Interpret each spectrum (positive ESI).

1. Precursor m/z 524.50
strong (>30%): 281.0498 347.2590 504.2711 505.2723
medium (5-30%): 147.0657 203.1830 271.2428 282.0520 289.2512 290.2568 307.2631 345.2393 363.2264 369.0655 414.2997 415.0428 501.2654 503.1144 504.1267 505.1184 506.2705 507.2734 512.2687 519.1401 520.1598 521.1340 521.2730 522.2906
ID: Reads as siloxane background ion. A better scan would help confirm this. Observed at 12.7 min.

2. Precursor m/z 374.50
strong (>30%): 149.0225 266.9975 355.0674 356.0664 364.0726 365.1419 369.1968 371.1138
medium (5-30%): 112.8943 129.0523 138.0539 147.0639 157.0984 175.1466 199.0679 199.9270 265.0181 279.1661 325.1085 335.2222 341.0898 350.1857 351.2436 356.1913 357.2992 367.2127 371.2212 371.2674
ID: Reads as siloxane background ion. A better scan would help confirm this. Observed at 12.7 min.

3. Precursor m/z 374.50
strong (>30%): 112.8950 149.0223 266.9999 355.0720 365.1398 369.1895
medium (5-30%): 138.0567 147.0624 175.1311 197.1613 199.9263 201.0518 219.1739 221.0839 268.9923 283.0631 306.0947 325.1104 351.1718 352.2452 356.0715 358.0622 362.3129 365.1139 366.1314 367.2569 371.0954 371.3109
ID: Reads as siloxane background ion. A better scan would help confirm this. Observed at 12.7 min.

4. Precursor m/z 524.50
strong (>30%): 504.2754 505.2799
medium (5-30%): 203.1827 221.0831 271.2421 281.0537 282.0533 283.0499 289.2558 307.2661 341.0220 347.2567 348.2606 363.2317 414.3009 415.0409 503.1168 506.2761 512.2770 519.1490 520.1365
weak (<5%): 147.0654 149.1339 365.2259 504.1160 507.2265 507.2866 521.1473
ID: Reads as siloxane background ion. A better scan would help confirm this. Observed at 12.7 min.

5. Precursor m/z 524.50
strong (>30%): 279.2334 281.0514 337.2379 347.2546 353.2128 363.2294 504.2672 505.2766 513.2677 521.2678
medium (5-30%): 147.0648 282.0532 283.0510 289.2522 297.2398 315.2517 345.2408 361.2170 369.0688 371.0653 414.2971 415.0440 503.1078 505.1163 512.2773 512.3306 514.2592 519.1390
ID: Reads as siloxane background ion. A better scan would help confirm this. Observed at 12.8 min.

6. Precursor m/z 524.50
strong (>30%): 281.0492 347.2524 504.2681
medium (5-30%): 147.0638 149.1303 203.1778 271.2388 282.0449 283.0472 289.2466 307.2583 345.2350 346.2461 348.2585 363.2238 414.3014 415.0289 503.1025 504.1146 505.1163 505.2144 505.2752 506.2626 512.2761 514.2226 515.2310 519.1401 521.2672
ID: Reads as siloxane background ion. A better scan would help confirm this. Observed at 12.7 min.

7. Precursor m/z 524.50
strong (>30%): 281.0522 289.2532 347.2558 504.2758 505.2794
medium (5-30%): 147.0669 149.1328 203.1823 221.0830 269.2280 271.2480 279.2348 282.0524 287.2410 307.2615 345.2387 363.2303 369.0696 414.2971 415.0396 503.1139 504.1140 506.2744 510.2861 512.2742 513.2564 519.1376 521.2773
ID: Reads as siloxane background ion. A better scan would help confirm this. Observed at 12.7 min.

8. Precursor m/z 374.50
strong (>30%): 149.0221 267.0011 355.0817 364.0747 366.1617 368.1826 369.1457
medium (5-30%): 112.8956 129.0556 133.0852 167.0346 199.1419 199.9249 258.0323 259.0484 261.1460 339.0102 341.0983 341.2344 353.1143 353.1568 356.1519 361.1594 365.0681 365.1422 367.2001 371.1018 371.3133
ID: Reads as siloxane background ion. A better scan would help confirm this. Observed at 12.8 min.

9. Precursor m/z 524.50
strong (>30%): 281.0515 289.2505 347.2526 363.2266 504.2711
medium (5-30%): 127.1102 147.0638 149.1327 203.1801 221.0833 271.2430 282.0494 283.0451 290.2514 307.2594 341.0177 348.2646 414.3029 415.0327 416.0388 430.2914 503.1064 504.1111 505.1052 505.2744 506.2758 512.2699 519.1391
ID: Reads as siloxane background ion. A better scan would help confirm this. Observed at 12.7 min.

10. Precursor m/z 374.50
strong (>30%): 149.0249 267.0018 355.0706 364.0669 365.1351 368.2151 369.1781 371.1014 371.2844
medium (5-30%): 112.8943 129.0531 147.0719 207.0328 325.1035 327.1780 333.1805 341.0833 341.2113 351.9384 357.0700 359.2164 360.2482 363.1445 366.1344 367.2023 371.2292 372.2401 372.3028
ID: Reads as siloxane background ion. A better scan would help confirm this. Observed at 12.7 min.

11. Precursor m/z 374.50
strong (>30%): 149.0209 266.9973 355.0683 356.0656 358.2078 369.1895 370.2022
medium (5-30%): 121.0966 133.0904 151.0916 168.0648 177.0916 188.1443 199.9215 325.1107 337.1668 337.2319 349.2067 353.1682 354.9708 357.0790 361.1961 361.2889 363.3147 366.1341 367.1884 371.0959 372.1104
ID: Reads as siloxane background ion. A better scan would help confirm this. Observed at 12.7 min.

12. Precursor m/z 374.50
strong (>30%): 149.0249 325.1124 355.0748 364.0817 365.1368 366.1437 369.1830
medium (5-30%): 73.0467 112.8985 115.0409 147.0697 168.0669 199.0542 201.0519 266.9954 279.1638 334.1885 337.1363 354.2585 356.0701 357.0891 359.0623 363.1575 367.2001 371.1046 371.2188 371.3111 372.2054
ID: Reads as siloxane background ion. A better scan would help confirm this. Observed at 12.7 min.

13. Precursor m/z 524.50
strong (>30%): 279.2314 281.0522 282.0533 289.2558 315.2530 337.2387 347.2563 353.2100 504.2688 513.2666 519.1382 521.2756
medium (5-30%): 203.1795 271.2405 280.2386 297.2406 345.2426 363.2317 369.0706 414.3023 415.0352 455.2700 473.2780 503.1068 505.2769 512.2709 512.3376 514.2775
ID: Reads as siloxane background ion. A better scan would help confirm this. Observed at 12.8 min.

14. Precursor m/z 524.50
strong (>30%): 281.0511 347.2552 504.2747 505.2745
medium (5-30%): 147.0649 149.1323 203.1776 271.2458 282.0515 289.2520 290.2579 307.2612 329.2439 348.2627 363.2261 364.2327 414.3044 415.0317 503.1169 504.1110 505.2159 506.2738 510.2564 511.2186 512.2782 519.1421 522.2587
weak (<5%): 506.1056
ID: Reads as siloxane background ion. A better scan would help confirm this. Observed at 12.7 min.

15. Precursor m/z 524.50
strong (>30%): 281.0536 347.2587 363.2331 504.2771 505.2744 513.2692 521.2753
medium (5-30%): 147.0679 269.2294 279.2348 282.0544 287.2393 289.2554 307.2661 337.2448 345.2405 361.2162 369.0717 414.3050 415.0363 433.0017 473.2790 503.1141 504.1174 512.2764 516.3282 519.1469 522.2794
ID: Reads as siloxane background ion. A better scan would help confirm this. Observed at 12.7 min.

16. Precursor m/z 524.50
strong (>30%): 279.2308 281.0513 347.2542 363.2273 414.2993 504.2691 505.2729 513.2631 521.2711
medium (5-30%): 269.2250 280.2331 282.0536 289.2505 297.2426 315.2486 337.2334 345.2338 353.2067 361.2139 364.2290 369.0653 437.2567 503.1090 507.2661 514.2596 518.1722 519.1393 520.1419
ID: Reads as siloxane background ion. A better scan would help confirm this. Observed at 12.7 min.

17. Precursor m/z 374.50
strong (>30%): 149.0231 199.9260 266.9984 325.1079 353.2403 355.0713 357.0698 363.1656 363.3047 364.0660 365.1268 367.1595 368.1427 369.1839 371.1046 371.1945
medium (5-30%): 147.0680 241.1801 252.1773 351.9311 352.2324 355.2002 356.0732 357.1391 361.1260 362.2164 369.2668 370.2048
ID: Reads as siloxane background ion. A better scan would help confirm this. Observed at 12.7 min.

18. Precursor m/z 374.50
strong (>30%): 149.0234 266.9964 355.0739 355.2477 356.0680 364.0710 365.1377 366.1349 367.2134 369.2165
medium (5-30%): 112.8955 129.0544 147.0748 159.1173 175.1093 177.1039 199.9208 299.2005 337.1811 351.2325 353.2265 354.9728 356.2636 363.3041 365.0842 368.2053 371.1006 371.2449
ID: Reads as siloxane background ion. A better scan would help confirm this. Observed at 12.7 min.

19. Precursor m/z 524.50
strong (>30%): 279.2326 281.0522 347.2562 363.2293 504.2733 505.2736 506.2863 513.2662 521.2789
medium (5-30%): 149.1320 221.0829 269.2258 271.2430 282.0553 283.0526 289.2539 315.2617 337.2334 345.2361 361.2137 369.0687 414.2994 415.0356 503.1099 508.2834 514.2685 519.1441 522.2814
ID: Reads as siloxane background ion. A better scan would help confirm this. Observed at 12.7 min.

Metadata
Source: Homo sapiens
MS platform: TripleTOF 5600+
Study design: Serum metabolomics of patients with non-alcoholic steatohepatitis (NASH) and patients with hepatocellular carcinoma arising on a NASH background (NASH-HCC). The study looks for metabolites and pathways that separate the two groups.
This injection: method: SWATH positive mode; clinical group: NASH without carcinoma; material: serum
Data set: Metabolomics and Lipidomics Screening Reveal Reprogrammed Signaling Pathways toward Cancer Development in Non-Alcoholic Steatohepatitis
Tags: NASH, HCC, Cancer, Metabolomics
